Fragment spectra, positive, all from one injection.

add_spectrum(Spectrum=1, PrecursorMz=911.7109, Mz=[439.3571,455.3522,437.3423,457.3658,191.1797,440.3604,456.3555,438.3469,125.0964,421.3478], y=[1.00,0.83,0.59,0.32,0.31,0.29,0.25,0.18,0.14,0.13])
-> By mass alone: 125.0964 C8H13O+. No formula scored well. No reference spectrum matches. tR 7.5 min.

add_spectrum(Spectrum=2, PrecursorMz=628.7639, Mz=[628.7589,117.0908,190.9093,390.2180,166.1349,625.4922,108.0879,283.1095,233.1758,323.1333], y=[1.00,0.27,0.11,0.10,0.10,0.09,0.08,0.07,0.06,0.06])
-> By mass alone: 117.0908 C6H13O2+. No formula scored well. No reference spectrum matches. tR 9.1 min.

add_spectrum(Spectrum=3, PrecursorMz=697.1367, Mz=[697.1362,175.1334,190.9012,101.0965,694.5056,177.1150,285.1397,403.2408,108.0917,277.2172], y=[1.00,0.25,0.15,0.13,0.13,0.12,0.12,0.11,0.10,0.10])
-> By mass alone: 101.0965 C6H13O+. No formula scored well. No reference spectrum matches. tR 9.4 min.
